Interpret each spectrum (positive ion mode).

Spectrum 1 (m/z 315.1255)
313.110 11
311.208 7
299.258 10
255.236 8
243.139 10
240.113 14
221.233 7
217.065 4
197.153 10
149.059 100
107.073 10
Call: Candidate ion formulas, none certain: C17H20N2O2P+ (score 0.61, explains 59%). If right, neutral C17H19N2O2P, [M+H]+. Eluted at 1.3 min.

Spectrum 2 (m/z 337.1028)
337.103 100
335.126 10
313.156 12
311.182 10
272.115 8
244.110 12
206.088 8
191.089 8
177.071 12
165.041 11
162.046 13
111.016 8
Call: Tentative composition C18H18NaO5+. This ion alone may not settle the call. Eluted at 2.2 min.

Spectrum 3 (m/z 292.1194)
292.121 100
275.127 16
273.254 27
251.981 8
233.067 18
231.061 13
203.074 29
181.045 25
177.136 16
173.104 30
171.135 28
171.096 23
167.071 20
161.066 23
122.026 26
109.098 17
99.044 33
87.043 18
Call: Tentative composition C12H22NO5S+. A better scan would help confirm this. Eluted at 2.8 min.

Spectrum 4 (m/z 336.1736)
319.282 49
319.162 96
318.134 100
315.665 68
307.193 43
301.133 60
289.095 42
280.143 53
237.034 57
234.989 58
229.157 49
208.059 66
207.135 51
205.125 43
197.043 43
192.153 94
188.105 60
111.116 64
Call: By mass alone: 111.116 C8H15+. Eluted at 3.1 min.

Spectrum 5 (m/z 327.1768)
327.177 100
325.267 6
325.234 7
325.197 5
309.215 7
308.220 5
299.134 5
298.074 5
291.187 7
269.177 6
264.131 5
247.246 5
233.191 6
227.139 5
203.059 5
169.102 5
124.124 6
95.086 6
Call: By mass alone: 169.102 C13H13+, 95.086 C7H11+. Eluted at 3.8 min.

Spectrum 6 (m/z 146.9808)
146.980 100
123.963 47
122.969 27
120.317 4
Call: Reads as inorganic or metal-containing ion. Confidence 0.80. Eluted at 4.6 min.

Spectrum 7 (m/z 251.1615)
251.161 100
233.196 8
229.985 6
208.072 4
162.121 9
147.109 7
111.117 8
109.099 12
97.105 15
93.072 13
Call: Tentative composition C13H24NaO3+. This ion alone may not settle the call. Eluted at 4.9 min.

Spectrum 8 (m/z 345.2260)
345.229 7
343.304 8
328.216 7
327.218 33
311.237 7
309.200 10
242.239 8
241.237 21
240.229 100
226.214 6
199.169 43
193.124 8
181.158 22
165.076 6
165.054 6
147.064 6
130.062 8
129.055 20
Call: Tentative composition C18H33O6+. A better scan would help confirm this. Eluted at 5.2 min.

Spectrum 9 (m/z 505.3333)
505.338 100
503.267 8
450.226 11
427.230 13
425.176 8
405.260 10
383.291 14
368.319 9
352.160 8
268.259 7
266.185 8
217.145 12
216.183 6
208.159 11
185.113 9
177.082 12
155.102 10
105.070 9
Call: Ion formula C24H50NaO9+; adduct and structure open. This ion alone may not settle the call. Eluted at 5.3 min.

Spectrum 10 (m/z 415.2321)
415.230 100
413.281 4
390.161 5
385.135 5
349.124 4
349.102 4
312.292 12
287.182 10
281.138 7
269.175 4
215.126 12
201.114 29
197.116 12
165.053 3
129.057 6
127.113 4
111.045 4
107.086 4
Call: Losses from the precursor: C6H10O4 to 269.175. By mass alone: 127.113 C8H15O+, 111.045 C6H7O2+, 107.086 C8H11+. Eluted at 5.6 min.

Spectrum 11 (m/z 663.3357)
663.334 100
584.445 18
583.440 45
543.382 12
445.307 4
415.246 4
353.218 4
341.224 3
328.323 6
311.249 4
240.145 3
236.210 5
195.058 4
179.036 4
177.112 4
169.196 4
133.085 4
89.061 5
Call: By mass alone: 169.196 C12H25+, 89.061 C4H9O2+. Eluted at 6.2 min.

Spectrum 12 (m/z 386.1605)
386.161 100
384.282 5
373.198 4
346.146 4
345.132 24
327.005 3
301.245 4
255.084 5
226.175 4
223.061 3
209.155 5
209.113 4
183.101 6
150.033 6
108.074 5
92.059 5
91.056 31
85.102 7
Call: Tentative composition C22H20N5O2+. Eluted at 6.4 min.

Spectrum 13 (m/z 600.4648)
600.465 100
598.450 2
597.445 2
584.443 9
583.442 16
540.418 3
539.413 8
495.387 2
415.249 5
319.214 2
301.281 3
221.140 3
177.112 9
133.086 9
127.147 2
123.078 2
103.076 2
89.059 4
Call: [M+NH4]+ of C30H62O10; probably Polidocanol, CCCCCCCCCCCCOCCOCCOCCOCCOCCOCCOCCOCCOCCO or a near isomer. Confidence 0.77. Eluted at 6.7 min.
Annotated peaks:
600.465 precursor
583.442 C30H63O10+ (NH3 lost)
539.413 C28H59O9+ (C2H7NO lost)
495.387 C26H55O8+
221.140 C10H21O5+
177.112 C8H17O4+
133.086 C6H13O3+
127.147 C9H19+
103.076 C5H11O2+
89.059 C4H9O2+
Structure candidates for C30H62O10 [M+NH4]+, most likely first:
Polidocanol, CCCCCCCCCCCCOCCOCCOCCOCCOCCOCCOCCOCCOCCO: 0.77
other: 0.23

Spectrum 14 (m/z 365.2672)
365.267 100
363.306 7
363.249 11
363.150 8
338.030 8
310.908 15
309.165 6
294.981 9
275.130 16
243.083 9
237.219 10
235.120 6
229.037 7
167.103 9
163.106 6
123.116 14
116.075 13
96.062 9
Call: Tentative composition C20H38NaO4+. A better scan would help confirm this. Eluted at 7.2 min.

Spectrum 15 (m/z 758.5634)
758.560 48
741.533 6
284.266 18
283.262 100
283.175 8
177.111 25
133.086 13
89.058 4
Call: [M+NH4]+ of C38H76O13; a weak lead is CCCCCCCCCCCCCCCC(=O)OCCOCCOCCOCCOCCOCCOCCOCCOCCOCCOCCO or something close to it. Confidence 0.68. Eluted at 7.6 min.
Annotated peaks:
758.560 precursor
741.533 C38H77O13+ (NH3 lost)
283.262 C18H35O2+
283.175 C12H27O7+
177.111 C8H17O4+
133.086 C6H13O3+
Structure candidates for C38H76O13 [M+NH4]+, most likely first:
CCCCCCCCCCCCCCCC(=O)OCCOCCOCCOCCOCCOCCOCCOCCOCCOCCOCCO: 0.68
other: 0.32

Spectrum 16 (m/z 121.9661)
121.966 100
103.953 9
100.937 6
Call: Reads as inorganic or metal-containing ion. Confidence 0.80. Eluted at 8.2 min.

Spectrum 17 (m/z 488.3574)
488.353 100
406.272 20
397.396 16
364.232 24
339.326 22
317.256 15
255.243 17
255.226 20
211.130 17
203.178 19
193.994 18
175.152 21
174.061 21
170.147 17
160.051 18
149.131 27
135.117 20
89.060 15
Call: By mass alone: 135.117 C10H15+, 89.060 C4H9O2+. Eluted at 8.3 min.

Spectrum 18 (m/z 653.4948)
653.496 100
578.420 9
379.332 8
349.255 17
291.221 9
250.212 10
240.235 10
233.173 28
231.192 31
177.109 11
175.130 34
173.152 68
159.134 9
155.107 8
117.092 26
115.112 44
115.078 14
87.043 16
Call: By mass alone: 155.107 C9H15O2+, 115.112 C7H15O+, 87.043 C4H7O2+. Eluted at 9.2 min.

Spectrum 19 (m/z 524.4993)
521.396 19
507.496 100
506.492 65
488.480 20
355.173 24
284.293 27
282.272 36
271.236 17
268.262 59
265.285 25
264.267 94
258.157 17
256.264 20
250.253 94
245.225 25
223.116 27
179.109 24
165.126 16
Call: Likely formula C33H65NO3 ([M+H]+, ion C33H66NO3+). Class: Sphingolipids. Confidence 0.80. Eluted at 9.7 min.
Annotated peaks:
506.492 C33H64NO2+ (H2O lost)
488.480 C33H62NO+ (2 H2O lost)
284.293 C18H38NO+
268.262 C17H34NO+
264.267 C18H34N+
256.264 C16H34NO+
250.253 C17H32N+
245.225 C18H29+
165.126 C11H17O+

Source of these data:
Organism: Homo sapiens
MS platform: maXis
Preparation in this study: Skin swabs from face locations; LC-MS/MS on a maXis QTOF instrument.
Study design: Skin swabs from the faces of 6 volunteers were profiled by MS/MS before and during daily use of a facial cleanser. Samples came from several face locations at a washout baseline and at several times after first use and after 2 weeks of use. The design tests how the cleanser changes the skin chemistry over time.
Treatment: Colgate facial cleanser
Material: facial skin swab
Time: day 14, 88 hours after use
Title: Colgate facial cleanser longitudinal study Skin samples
Keywords: Facial cleanser, skin, temporal
